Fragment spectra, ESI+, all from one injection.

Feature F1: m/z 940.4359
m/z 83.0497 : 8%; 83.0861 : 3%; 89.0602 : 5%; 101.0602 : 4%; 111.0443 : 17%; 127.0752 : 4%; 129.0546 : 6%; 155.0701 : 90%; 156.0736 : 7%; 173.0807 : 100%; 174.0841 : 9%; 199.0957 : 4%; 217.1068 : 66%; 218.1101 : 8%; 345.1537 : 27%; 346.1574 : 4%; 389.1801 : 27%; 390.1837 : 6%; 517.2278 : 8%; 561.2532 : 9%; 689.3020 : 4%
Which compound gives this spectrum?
Fragments with one fitting formula: 155.0701 C8H11O3+, 129.0546 C6H9O3+, 111.0443 C6H7O2+, 83.0497 C5H7O+. Retention time: 282 s.

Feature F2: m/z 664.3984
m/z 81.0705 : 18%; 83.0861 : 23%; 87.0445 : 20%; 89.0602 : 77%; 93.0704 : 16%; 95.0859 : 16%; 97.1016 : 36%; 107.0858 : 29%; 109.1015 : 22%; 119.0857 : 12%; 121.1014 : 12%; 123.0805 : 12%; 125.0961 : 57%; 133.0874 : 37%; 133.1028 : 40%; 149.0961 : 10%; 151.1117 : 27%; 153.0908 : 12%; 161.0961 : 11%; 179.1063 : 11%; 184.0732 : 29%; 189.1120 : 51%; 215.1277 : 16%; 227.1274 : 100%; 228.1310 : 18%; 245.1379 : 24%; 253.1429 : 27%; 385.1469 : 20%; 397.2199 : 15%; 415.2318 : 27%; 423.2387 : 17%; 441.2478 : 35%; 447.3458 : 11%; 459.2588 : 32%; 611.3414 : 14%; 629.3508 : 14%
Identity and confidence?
Fragments with one fitting formula: 151.1117 C10H15O+, 149.0961 C10H13O+, 125.0961 C8H13O+, 123.0805 C8H11O+, 121.1014 C9H13+, 119.0857 C9H11+, 109.1015 C8H13+, 107.0858 C8H11+, 97.1016 C7H13+, 95.0859 C7H11+, 93.0704 C7H9+, 89.0602 C4H9O2+, 87.0445 C4H7O2+, 83.0861 C6H11+, 81.0705 C6H9+. Often a marker: 89.0602 (polyethylene glycol unit); isomers are possible. Retention time: 285 s.

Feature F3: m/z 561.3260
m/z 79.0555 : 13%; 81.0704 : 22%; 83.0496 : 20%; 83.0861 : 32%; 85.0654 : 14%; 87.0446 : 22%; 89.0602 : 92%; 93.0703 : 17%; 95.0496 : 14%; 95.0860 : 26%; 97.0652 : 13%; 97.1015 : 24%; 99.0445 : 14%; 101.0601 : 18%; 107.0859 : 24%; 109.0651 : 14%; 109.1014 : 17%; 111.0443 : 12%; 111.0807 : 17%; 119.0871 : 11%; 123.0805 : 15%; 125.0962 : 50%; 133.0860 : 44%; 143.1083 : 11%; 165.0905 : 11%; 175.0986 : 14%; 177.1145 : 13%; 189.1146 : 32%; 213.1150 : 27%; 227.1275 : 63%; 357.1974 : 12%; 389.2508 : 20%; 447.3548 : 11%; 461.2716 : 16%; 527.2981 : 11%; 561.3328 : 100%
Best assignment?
Fragments with one fitting formula: 125.0962 C8H13O+, 123.0805 C8H11O+, 111.0807 C7H11O+, 111.0443 C6H7O2+, 109.1014 C8H13+, 109.0651 C7H9O+, 107.0859 C8H11+, 101.0601 C5H9O2+, 99.0445 C5H7O2+, 97.1015 C7H13+, 97.0652 C6H9O+, 95.0860 C7H11+, 95.0496 C6H7O+, 93.0703 C7H9+, 89.0602 C4H9O2+, 87.0446 C4H7O2+, 85.0654 C5H9O+, 83.0861 C6H11+, 83.0496 C5H7O+, 81.0704 C6H9+. Often a marker: 89.0602 (polyethylene glycol unit); isomers are possible. Retention time: 285 s.

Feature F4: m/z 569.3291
m/z 79.0548 : 6% = C6H7+; 81.0705 : 8% = C6H9+; 83.0860 : 13% = C6H11+; 87.0446 : 8% = C4H7O2+; 89.0602 : 31% = C4H9O2+; 93.0704 : 6% = C7H9+; 95.0497 : 5% = C6H7O+; 95.0860 : 8% = C7H11+; 97.0653 : 4% = C6H9O+; 97.1016 : 15% = C7H13+; 99.0445 : 6% = C5H7O2+; 101.0601 : 64% = C5H9O2+; 107.0858 : 10% = C8H11+; 109.0650 : 5% = C7H9O+; 109.1015 : 6% = C8H13+; 111.0807 : 5% = C7H11O+; 117.0913 : 5% = C6H13O2+; 123.0807 : 5% = C8H11O+; 125.0962 : 23% = C8H13O+; 133.0860 : 14%; 133.1012 : 4%; 135.0805 : 4% = C9H11O+; 139.0752 : 5% = C8H11O2+; 143.1083 : 5%; 149.0962 : 6% = C10H13O+; 153.0911 : 7% = C9H13O2+; 177.1144 : 5%; 183.0998 : 9% = C8H16NaO3+; 189.1118 : 11% = C9H17O4+; 211.0939 : 6% = C9H16NaO4+; 227.1312 : 17%; 381.2247 : 16% = C19H34NaO6+ (C9H16O4 lost); 409.2198 : 18% = C20H34NaO7+ (C8H16O3 lost); 410.2235 : 5%; 447.3461 : 4% = C26H48NaO4+ (C2H2O6 lost); 569.3295 : 100% = precursor
Which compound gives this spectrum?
C28H50NaO10+; most likely C28H50O10 as [M+Na]+. No structure assigned. This ion alone may not settle the call. Retention time: 284 s.

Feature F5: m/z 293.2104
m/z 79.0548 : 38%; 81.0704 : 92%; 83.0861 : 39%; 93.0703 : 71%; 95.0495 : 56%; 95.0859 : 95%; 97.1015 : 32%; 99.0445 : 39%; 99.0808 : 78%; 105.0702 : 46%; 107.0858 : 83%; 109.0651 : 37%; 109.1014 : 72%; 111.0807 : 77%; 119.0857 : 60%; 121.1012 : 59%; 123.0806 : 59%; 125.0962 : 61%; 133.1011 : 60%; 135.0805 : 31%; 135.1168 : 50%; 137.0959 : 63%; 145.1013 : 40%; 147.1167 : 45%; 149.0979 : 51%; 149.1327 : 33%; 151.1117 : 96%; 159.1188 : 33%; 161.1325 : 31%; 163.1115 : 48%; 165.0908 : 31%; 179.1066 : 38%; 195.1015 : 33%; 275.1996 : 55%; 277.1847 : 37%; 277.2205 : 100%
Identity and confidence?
Neutral losses: H2O to 275.1996. Fragments with one fitting formula: 161.1325 C12H17+, 151.1117 C10H15O+, 149.1327 C11H17+, 147.1167 C11H15+, 145.1013 C11H13+, 137.0959 C9H13O+, 135.1168 C10H15+, 135.0805 C9H11O+, 125.0962 C8H13O+, 123.0806 C8H11O+, 121.1012 C9H13+, 119.0857 C9H11+, 111.0807 C7H11O+, 109.1014 C8H13+, 109.0651 C7H9O+, 107.0858 C8H11+, 105.0702 C8H9+, 99.0808 C6H11O+, 99.0445 C5H7O2+, 97.1015 C7H13+, 95.0859 C7H11+, 95.0495 C6H7O+, 93.0703 C7H9+, 83.0861 C6H11+, 81.0704 C6H9+, 79.0548 C6H7+. Retention time: 285 s.

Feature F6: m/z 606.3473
m/z 81.0704 : 4%; 83.0860 : 24% = C6H11+; 89.0602 : 7% = C4H9O2+; 97.1015 : 28% = C7H13+; 107.0858 : 10% = C8H11+; 111.0807 : 14% = C7H11O+; 125.0962 : 48% = C8H13O+; 126.0995 : 4%; 135.0803 : 5% = C9H11O+; 139.0753 : 11% = C8H11O2+; 153.0909 : 15% = C9H13O2+; 157.0858 : 14% = C8H13O3+; 171.1014 : 15% = C9H15O3+; 175.0964 : 21% = C8H15O4+; 189.1120 : 53% = C9H17O4+; 190.1155 : 6%; 213.1119 : 47% = C11H17O4+; 214.1154 : 7%; 227.1275 : 100% = C12H19O4+; 228.1310 : 14%; 231.1220 : 5% = C11H19O5+; 245.1378 : 15% = C12H21O5+; 365.1955 : 7%; 383.2058 : 41% = C20H31O7+; 384.2092 : 10%; 397.2214 : 20% = C21H33O7+; 398.2251 : 6%; 401.2164 : 51% = C20H33O8+; 402.2197 : 13%; 415.2323 : 25% = C21H35O8+ (C8H17NO4 lost); 416.2354 : 7%; 535.2888 : 9% = C29H43O9+ (H9NO3 lost); 553.2997 : 21% = C29H45O10+ (2 H2O + NH3 lost); 554.3032 : 9%; 571.3101 : 19% = C29H47O11+ (H2O + NH3 lost); 572.3139 : 8%
What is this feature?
Tentative composition C29H52NO12+. Retention time: 286 s.

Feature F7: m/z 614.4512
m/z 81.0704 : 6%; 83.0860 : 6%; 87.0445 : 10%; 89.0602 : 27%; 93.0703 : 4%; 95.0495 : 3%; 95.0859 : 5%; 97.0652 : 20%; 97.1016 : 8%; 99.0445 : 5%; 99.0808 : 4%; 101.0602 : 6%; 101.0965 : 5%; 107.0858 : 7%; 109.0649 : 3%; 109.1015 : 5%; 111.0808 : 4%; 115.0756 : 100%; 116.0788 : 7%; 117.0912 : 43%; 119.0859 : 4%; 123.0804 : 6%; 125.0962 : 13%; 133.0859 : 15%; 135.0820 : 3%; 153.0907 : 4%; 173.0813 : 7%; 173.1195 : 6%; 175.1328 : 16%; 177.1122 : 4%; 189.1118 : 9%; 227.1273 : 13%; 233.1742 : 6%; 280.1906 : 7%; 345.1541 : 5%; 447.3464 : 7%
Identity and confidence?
Fragments with one fitting formula: 125.0962 C8H13O+, 123.0804 C8H11O+, 117.0912 C6H13O2+, 115.0756 C6H11O2+, 109.1015 C8H13+, 107.0858 C8H11+, 101.0602 C5H9O2+, 99.0445 C5H7O2+, 97.1016 C7H13+, 97.0652 C6H9O+, 95.0859 C7H11+, 89.0602 C4H9O2+, 87.0445 C4H7O2+, 83.0860 C6H11+, 81.0704 C6H9+. Often a marker: 89.0602 (polyethylene glycol unit); isomers are possible. Retention time: 282 s.

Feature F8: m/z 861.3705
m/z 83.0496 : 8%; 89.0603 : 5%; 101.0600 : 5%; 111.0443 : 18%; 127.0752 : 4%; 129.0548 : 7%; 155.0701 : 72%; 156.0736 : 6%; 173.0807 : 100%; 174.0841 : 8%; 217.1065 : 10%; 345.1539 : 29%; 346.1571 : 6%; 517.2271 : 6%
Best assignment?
Fragments with one fitting formula: 155.0701 C8H11O3+, 129.0548 C6H9O3+, 111.0443 C6H7O2+, 101.0600 C5H9O2+, 89.0603 C4H9O2+, 83.0496 C5H7O+. Retention time: 283 s.

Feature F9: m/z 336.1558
m/z 81.0704 : 8% = C6H9+; 85.0652 : 3%; 93.0703 : 4% = C7H9+; 95.0859 : 6% = C7H11+; 99.0808 : 4%; 107.0858 : 5% = C8H11+; 109.0653 : 3%; 109.1015 : 3%; 121.1012 : 4% = C9H13+; 123.0805 : 4%; 123.1170 : 14% = C9H15+; 124.1122 : 35% = C8H14N+; 125.0963 : 5% = C8H13O+; 133.1010 : 3%; 136.0523 : 100% = C8H8O2+•; 137.0558 : 6%; 138.0493 : 23%; 151.1118 : 3%; 162.0676 : 4%; 242.1385 : 9% = C12H20NO4+ (C4H2N2O lost); 248.2003 : 5%; 336.1564 : 18% = precursor
Which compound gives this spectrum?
Tentative composition C16H22N3O5+. The call may need more than this one scan. Retention time: 285 s.

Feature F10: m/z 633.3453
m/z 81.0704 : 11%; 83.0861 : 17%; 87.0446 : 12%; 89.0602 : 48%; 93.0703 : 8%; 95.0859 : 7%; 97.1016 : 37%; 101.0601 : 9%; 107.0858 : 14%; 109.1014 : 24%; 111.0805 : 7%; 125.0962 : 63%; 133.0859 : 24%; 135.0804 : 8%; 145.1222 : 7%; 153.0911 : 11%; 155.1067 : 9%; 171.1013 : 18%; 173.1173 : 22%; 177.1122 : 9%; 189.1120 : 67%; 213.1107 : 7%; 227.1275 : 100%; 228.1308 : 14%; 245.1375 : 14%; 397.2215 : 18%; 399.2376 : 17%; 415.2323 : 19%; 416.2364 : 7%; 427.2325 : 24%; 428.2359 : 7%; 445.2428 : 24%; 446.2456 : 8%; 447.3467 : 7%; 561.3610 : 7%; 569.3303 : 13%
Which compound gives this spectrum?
Neutral losses: CH2O2 + H2O to 569.3303. Tentative formulas, best first: C31H53O13+, score 0.56; C35H53O8S+, score 0.09. Under C31H53O13+: peaks explained: 569.3303 C30H49O10+, 447.3467 C28H47O4+, 445.2428 C22H37O9+, 427.2325 C22H35O8+, 415.2323 C21H35O8+, 399.2376 C21H35O7+, 397.2215 C21H33O7+, 245.1375 C12H21O5+, 227.1275 C12H19O4+, 189.1120 C9H17O4+, 177.1122 C8H17O4+, 173.1173 C9H17O3+, 171.1013 C9H15O3+, 155.1067 C9H15O2+, 153.0911 C9H13O2+, 145.1222 C8H17O2+, 135.0804 C9H11O+, 125.0962 C8H13O+, 111.0805 C7H11O+, 109.1014 C8H13+, 107.0858 C8H11+, 101.0601 C5H9O2+, 97.1016 C7H13+, 95.0859 C7H11+, 93.0703 C7H9+, 89.0602 C4H9O2+, 87.0446 C4H7O2+, 83.0861 C6H11+, 81.0704 C6H9+. Retention time: 283 s.

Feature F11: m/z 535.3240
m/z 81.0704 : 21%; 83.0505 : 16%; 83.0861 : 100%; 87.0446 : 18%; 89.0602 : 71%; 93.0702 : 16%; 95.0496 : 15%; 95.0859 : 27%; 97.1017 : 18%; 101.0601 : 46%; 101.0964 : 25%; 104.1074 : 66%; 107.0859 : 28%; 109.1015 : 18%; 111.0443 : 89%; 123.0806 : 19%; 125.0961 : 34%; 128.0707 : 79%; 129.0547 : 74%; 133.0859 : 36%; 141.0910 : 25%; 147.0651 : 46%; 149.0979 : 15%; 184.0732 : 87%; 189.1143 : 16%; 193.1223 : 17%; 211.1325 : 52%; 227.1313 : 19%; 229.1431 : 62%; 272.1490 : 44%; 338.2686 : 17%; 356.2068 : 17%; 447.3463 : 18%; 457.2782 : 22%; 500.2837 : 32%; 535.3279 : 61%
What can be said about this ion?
Neutral losses: C6H6 to 457.2782. Fragments with one fitting formula: 141.0910 C8H13O2+, 129.0547 C6H9O3+, 128.0707 C6H10NO2+, 125.0961 C8H13O+, 123.0806 C8H11O+, 111.0443 C6H7O2+, 109.1015 C8H13+, 107.0859 C8H11+, 104.1074 C5H14NO+, 101.0964 C6H13O+, 101.0601 C5H9O2+, 97.1017 C7H13+, 95.0859 C7H11+, 95.0496 C6H7O+, 93.0702 C7H9+, 89.0602 C4H9O2+, 87.0446 C4H7O2+, 83.0861 C6H11+, 81.0704 C6H9+. Often a marker: 104.1074 (choline), 89.0602 (polyethylene glycol unit); isomers are possible. Retention time: 285 s.

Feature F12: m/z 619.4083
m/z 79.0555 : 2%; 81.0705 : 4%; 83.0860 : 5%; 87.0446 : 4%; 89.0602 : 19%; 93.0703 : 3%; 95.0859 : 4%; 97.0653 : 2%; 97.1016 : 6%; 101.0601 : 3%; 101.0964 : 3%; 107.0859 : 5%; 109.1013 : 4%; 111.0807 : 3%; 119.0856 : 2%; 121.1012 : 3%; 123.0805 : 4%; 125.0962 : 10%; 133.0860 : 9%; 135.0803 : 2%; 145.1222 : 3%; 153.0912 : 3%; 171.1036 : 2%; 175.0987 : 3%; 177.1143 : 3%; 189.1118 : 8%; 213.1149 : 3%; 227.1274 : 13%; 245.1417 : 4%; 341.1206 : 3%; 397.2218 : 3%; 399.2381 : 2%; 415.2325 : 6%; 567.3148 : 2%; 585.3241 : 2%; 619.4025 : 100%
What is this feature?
Fragments with one fitting formula: 145.1222 C8H17O2+, 135.0803 C9H11O+, 125.0962 C8H13O+, 123.0805 C8H11O+, 121.1012 C9H13+, 119.0856 C9H11+, 111.0807 C7H11O+, 109.1013 C8H13+, 107.0859 C8H11+, 101.0964 C6H13O+, 101.0601 C5H9O2+, 97.1016 C7H13+, 97.0653 C6H9O+, 95.0859 C7H11+, 93.0703 C7H9+, 89.0602 C4H9O2+, 87.0446 C4H7O2+, 83.0860 C6H11+, 81.0705 C6H9+. Often a marker: 89.0602 (polyethylene glycol unit); isomers are possible. Retention time: 283 s.

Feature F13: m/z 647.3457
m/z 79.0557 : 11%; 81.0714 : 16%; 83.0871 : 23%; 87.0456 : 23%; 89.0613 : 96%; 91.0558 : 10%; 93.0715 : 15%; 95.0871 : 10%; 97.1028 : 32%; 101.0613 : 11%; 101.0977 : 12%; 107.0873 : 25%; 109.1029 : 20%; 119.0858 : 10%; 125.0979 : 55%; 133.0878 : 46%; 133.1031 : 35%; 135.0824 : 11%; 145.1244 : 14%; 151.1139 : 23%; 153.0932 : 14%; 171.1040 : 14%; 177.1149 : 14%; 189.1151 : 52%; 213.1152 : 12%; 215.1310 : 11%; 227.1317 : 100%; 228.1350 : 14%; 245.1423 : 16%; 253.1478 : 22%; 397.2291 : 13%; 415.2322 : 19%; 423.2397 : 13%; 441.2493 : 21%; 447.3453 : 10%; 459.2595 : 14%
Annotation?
Fragments with one fitting formula: 119.0858 C9H11+. Retention time: 284 s.

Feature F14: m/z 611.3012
m/z 79.0548 : 1% = C6H7+; 81.0704 : 2% = C6H9+; 83.0860 : 5% = C6H11+; 87.0445 : 3% = C4H7O2+; 89.0602 : 11% = C4H9O2+; 93.0703 : 2% = C7H9+; 95.0860 : 2% = C7H11+; 97.1015 : 5% = C7H13+; 99.0444 : 2% = C5H7O2+; 101.0600 : 2% = C5H9O2+; 107.0858 : 3% = C8H11+; 109.0649 : 2% = C7H9O+; 109.1015 : 1% = C8H13+; 111.0806 : 2% = C7H11O+; 121.1012 : 1% = C9H13+; 123.0805 : 2% = C8H11O+; 125.0962 : 8% = C8H13O+; 133.0859 : 5%; 133.1010 : 1%; 135.0806 : 2% = C9H11O+; 157.0878 : 2%; 175.0987 : 2%; 177.1143 : 2%; 189.1120 : 5% = C9H17O4+; 197.0781 : 9% = C8H14NaO4+; 211.0938 : 21% = C9H16NaO4+; 212.0969 : 2%; 213.1116 : 6% = C11H17O4+; 227.1273 : 10% = C12H19O4+; 249.1097 : 1% = C12H18NaO4+; 423.1977 : 20% = C20H32NaO8+ (C9H16O4 lost); 424.2011 : 5%; 437.2141 : 11% = C21H34NaO8+ (C8H14O4 lost); 438.2177 : 3%; 447.3452 : 1%; 611.3021 : 100% = precursor
What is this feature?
Tentative composition C29H48NaO12+. Retention time: 286 s.

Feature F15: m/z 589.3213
m/z 79.0548 : 5% = C6H7+; 81.0704 : 5% = C6H9+; 83.0860 : 33% = C6H11+; 89.0602 : 10% = C4H9O2+; 97.1015 : 38% = C7H13+; 107.0858 : 12% = C8H11+; 111.0807 : 18% = C7H11O+; 125.0962 : 64% = C8H13O+; 126.0994 : 6%; 135.0805 : 6% = C9H11O+; 139.0752 : 14% = C8H11O2+; 153.0908 : 21% = C9H13O2+; 157.0858 : 15% = C8H13O3+; 171.1014 : 16% = C9H15O3+; 175.0964 : 25% = C8H15O4+; 189.1119 : 59% = C9H17O4+; 190.1154 : 7%; 213.1119 : 45% = C11H17O4+; 214.1153 : 5%; 227.1274 : 100% = C12H19O4+; 228.1308 : 15%; 231.1221 : 6% = C11H19O5+; 245.1378 : 17% = C12H21O5+; 365.1954 : 8% = C20H29O6+; 383.2059 : 35% = C20H31O7+; 384.2094 : 8%; 397.2216 : 19% = C21H33O7+ (C8H16O5 lost); 398.2246 : 5%; 401.2164 : 36% = C20H33O8+ (C9H16O4 lost); 402.2197 : 10%; 415.2320 : 19% = C21H35O8+ (C8H14O4 lost); 416.2356 : 6%; 535.2894 : 9% = C29H43O9+ (3 H2O lost); 553.2995 : 16% = C29H45O10+ (2 H2O lost); 554.3039 : 7%; 571.3104 : 12% = C29H47O11+ (H2O lost)
What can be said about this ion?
Tentative composition C29H49O12+. Retention time: 286 s.

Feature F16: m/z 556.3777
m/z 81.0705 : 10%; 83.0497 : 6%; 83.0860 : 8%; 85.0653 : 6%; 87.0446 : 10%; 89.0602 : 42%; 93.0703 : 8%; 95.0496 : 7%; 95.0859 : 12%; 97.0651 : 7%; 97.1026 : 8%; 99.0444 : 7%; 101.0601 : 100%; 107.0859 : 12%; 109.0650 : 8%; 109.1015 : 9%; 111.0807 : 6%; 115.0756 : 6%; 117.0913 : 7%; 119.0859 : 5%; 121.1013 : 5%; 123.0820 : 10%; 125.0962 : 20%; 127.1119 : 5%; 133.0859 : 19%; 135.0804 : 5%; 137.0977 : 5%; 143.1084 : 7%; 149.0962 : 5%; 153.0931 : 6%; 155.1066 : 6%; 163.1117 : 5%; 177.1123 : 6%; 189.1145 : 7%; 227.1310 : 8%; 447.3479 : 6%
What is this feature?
Fragments with one fitting formula: 155.1066 C9H15O2+, 135.0804 C9H11O+, 125.0962 C8H13O+, 121.1013 C9H13+, 119.0859 C9H11+, 117.0913 C6H13O2+, 115.0756 C6H11O2+, 111.0807 C7H11O+, 109.1015 C8H13+, 109.0650 C7H9O+, 107.0859 C8H11+, 101.0601 C5H9O2+, 99.0444 C5H7O2+, 97.0651 C6H9O+, 95.0859 C7H11+, 95.0496 C6H7O+, 93.0703 C7H9+, 89.0602 C4H9O2+, 87.0446 C4H7O2+, 85.0653 C5H9O+, 83.0860 C6H11+, 83.0497 C5H7O+, 81.0705 C6H9+. Often a marker: 89.0602 (polyethylene glycol unit); isomers are possible. Retention time: 284 s.

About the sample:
Source: Homo sapiens
Instrument: Q Exactive
Study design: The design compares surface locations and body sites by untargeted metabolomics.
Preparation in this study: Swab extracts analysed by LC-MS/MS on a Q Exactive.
Run details: area: right; material: skin swab
Data set: MS Human habitat Group 3
Keywords: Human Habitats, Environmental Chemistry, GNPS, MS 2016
